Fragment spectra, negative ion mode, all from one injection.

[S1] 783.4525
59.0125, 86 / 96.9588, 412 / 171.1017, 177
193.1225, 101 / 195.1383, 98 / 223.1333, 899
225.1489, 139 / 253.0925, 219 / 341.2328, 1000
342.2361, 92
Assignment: Assigned ions: 341.2328 C19H33O5-, 253.0925 C9H17O8-, 223.1333 C13H19O3-, 171.1017 C9H15O3-. Tentative composition C41H67O14-. Collision energy 27.5.

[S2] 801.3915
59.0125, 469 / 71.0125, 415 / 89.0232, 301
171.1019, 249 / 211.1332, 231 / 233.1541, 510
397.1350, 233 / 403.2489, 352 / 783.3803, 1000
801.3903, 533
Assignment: Losses from the precursor: H2O to 783.3803. Fragments: 783.3803 C39H59O16-, 403.2489 C24H35O5-, 233.1541 C15H21O2-. Tentative composition C39H61O17-. Collision energy 27.5.

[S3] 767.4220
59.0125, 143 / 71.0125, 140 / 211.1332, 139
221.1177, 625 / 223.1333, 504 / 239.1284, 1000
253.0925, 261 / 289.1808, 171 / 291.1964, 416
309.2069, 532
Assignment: Assigned ions: 309.2069 C18H29O4-, 291.1964 C18H27O3-, 253.0925 C9H17O8-, 239.1284 C13H19O4-, 223.1333 C13H19O3-, 221.1177 C13H17O3-. Tentative composition C40H63O14-. Collision energy 27.5.

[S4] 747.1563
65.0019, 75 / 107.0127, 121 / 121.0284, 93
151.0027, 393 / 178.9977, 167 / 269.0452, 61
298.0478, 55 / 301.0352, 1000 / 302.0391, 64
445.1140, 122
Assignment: Main product ions: 445.1140 C22H21O10-, 301.0352 C15H9O7-, 269.0452 C15H9O5-. Tentative composition C37H31O17-. Collision energy 27.5.

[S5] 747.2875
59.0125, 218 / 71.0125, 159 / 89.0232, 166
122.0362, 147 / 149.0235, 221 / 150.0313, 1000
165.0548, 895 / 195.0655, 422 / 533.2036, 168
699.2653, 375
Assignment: By mass alone: 150.0313 C6H4N3O2-, 122.0362 C5H4N3O-. Ranked ion formulas (unconfirmed): C38H43N4O12-, score 0.08. Collision energy 27.5.

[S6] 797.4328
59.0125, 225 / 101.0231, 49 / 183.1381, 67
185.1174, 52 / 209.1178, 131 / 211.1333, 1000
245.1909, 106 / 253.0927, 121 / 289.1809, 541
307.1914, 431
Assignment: Peaks explained: 307.1914 C18H27O4-, 289.1809 C18H25O3-, 253.0927 C9H17O8-, 245.1909 C17H25O-, 211.1333 C12H19O3-, 209.1178 C12H17O3-. Tentative composition C41H65O15-. Collision energy 27.5.

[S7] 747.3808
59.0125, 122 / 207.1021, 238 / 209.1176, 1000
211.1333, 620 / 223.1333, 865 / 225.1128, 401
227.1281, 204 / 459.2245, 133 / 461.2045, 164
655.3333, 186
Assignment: Fragment formulas: 223.1333 C13H19O3-, 209.1176 C12H17O3-. Tentative composition C36H59O16-. Collision energy 27.5.

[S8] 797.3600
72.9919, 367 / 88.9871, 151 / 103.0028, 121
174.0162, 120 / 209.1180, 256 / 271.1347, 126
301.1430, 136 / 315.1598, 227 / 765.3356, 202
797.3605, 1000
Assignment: Losses from the precursor: CH4O to 765.3356. Collision energy 27.5.

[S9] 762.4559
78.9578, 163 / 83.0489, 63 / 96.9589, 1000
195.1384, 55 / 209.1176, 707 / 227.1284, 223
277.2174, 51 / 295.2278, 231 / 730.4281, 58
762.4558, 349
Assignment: Fragments: 730.4281 C37H65NO11P-, 295.2278 C18H31O3-, 227.1284 C12H19O4-, 209.1176 C12H17O3-. Tentative composition C38H69NO12P-. Collision energy 27.5.

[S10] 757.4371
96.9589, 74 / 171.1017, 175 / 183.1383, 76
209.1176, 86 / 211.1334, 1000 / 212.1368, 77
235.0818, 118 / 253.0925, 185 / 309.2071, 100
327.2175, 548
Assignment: Assigned ions: 327.2175 C18H31O5-, 309.2071 C18H29O4-, 253.0925 C9H17O8-, 235.0818 C9H15O7-, 211.1334 C12H19O3-, 171.1017 C9H15O3-. Tentative composition C39H65O14-. Collision energy 27.5.

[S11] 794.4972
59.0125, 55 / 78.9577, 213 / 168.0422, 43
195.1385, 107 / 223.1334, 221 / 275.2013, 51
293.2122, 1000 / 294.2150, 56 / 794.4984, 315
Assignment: Assigned ions: 293.2122 C18H29O3-, 275.2013 C18H27O2-, 223.1334 C13H19O3-, 195.1385 C12H19O2-, 168.0422 C4H11NO4P-. Ion C43H73NO10P-, likely [M-H]- of C43H74NO10P; structure open. Collision energy 27.5.

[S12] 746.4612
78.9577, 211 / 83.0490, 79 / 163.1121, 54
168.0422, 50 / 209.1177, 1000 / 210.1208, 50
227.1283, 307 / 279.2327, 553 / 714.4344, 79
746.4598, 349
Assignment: Fragments: 279.2327 C18H31O2-, 227.1283 C12H19O4-, 209.1177 C12H17O3-. A weak lead: PC 30:3;O3, C38H70NO11P, [M-H]-. Collision energy 27.5.

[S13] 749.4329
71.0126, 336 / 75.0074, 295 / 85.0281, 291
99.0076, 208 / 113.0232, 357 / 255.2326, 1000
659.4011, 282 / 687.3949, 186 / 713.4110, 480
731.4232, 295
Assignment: Losses from the precursor: H2O to 731.4232, 2 H2O to 713.4110. Collision energy 27.5.

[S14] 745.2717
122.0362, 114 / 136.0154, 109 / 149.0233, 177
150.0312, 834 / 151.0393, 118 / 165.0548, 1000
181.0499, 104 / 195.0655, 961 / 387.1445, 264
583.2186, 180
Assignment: Losses from the precursor: C6H10O5 to 583.2186. By mass alone: 150.0312 C6H4N3O2-, 122.0362 C5H4N3O-. Collision energy 27.5.

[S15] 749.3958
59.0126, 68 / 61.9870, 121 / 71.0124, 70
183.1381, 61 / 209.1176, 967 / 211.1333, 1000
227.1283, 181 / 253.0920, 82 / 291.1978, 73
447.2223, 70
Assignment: Main product ions: 447.2223 C21H35O10-, 253.0920 C9H17O8-, 227.1283 C12H19O4-, 211.1333 C12H19O3-, 209.1176 C12H17O3-, 183.1381 C11H19O2-. Tentative composition C36H61O16-. Collision energy 27.5.

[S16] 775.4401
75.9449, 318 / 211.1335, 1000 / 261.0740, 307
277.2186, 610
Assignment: Assigned ions: 261.0740 C7H18O8P-, 211.1335 C12H19O3-. Tentative composition C39H68O13P-. Collision energy 27.5.

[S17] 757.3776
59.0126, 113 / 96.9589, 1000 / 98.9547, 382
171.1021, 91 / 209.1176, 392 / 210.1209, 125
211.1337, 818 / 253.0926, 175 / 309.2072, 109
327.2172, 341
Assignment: Fragment formulas: 327.2172 C18H31O5-, 253.0926 C9H17O8-, 211.1337 C12H19O3-, 209.1176 C12H17O3-. Tentative composition C35H62ClO15-. Collision energy 27.5.

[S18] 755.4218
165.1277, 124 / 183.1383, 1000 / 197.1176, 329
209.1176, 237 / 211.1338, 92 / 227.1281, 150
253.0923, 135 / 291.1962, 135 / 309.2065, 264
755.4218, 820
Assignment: Peaks explained: 309.2065 C18H29O4-, 253.0923 C9H17O8-, 227.1281 C12H19O4-, 209.1176 C12H17O3-, 197.1176 C11H17O3-, 183.1383 C11H19O2-. Tentative composition C39H63O14-. Collision energy 27.5.

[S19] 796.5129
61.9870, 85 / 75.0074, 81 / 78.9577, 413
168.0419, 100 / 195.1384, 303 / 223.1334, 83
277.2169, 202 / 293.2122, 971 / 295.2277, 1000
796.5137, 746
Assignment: Fragments: 295.2277 C18H31O3-, 293.2122 C18H29O3-, 277.2169 C18H29O2-, 223.1334 C13H19O3-, 195.1384 C12H19O2-. Tentative composition C43H75NO10P-. Collision energy 27.5.

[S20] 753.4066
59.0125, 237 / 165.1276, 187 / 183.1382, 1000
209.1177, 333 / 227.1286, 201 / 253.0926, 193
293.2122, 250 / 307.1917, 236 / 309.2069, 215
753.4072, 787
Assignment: Ion C39H61O14-, likely [M-H]- of C39H62O14; structure open. Collision energy 27.5.

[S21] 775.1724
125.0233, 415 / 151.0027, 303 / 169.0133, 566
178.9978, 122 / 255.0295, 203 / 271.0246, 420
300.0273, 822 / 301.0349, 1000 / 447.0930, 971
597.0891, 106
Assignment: Ion C35H35O20-, likely [M-H]- of C35H36O20; structure open. Collision energy 27.5.

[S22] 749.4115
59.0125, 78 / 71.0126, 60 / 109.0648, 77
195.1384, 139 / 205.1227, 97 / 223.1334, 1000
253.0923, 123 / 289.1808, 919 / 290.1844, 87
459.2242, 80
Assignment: Tentative composition C40H61O13-. Collision energy 27.5.

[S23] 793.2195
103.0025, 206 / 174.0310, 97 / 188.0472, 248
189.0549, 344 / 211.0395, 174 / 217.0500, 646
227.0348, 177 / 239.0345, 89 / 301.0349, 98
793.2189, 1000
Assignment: Assigned ions: 217.0500 C12H9O4-, 189.0549 C11H9O3-. Tentative composition C36H41O20-. Collision energy 27.5.

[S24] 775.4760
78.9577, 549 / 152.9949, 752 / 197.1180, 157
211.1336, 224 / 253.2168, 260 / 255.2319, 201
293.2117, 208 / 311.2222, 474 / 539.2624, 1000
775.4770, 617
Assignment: Fragments: 539.2624 C24H44O11P-, 311.2222 C18H31O4-, 253.2168 C16H29O2-, 152.9949 C3H6O5P-. Tentative composition C40H72O12P-. Collision energy 27.5.

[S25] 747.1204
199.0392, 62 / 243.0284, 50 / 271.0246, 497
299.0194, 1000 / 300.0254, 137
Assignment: Tentative composition C36H27O18-. Collision energy 27.5.

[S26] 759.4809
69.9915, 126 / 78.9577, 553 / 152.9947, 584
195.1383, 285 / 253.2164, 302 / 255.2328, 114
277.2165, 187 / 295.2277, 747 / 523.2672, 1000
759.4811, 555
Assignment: Assigned ions: 523.2672 C24H44O10P-, 295.2277 C18H31O3-, 277.2165 C18H29O2-, 255.2328 C16H31O2-, 253.2164 C16H29O2-, 195.1383 C12H19O2-. Ion C40H72O11P-, likely [M-H]- of C40H73O11P; structure open. Collision energy 27.5.

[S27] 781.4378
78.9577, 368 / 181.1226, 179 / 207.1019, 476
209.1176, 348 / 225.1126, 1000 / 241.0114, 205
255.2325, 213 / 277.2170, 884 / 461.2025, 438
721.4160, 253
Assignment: Losses from the precursor: C2H4O2 to 721.4160. Peaks explained: 721.4160 C39H61O12-, 461.2025 C21H33O11-, 277.2170 C18H29O2-, 225.1126 C12H17O4-, 209.1176 C12H17O3-, 207.1019 C12H15O3-. Tentative composition C41H65O14-. Collision energy 27.5.

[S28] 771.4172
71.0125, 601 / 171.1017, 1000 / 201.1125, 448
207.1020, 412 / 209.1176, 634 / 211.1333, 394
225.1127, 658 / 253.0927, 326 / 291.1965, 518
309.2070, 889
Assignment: Main product ions: 309.2070 C18H29O4-, 291.1965 C18H27O3-, 225.1127 C12H17O4-, 209.1176 C12H17O3-, 201.1125 C10H17O4-, 171.1017 C9H15O3-. Tentative composition C39H63O15-. Collision energy 27.5.

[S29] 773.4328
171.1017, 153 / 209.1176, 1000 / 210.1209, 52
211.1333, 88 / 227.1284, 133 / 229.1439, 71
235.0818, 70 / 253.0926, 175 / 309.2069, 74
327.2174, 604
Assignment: Assigned ions: 327.2174 C18H31O5-, 253.0926 C9H17O8-, 227.1284 C12H19O4-, 211.1333 C12H19O3-, 209.1176 C12H17O3-, 171.1017 C9H15O3-. Tentative composition C39H65O15-. Collision energy 27.5.

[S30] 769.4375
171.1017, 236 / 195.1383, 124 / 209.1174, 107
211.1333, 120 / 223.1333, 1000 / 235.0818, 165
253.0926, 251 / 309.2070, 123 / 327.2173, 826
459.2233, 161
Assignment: Assigned ions: 327.2173 C18H31O5-, 253.0926 C9H17O8-, 223.1333 C13H19O3-. A weak lead: MGDG 31:5;O4, C40H66O14, [M-H]-. Collision energy 27.5.

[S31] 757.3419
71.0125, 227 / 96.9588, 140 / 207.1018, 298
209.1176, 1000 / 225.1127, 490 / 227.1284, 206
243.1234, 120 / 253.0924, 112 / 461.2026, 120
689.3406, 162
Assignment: Fragments: 689.3406 C33H53O15-, 243.1234 C12H19O5-, 227.1284 C12H19O4-, 225.1127 C12H17O4-, 209.1176 C12H17O3-, 207.1018 C12H15O3-. Tentative composition C34H58ClO16-. Collision energy 27.5.

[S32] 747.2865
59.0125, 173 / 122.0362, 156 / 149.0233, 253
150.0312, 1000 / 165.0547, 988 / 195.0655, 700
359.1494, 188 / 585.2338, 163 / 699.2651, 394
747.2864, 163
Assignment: Losses from the precursor: C6H10O5 to 585.2338. By mass alone: 150.0312 C6H4N3O2-, 122.0362 C5H4N3O-. Collision energy 27.5.

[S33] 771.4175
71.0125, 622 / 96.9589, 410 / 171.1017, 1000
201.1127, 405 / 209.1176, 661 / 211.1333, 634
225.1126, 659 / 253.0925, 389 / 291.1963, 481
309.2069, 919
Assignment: Assigned ions: 309.2069 C18H29O4-, 209.1176 C12H17O3-, 171.1017 C9H15O3-. Tentative composition C39H63O15-. Collision energy 27.5.

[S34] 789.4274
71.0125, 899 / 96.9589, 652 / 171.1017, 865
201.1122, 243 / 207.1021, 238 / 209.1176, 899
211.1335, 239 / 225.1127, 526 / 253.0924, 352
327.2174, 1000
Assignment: Assigned ions: 327.2174 C18H31O5-, 209.1176 C12H17O3-. Ion C39H65O16-, likely [M-H]- of C39H66O16; structure open. Collision energy 27.5.

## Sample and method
Study organism: Cheniella glauca
MS platform: Q Exactive
Title: Reference metabolome of Cheniella glauca, several tissues, redundant spectra removed
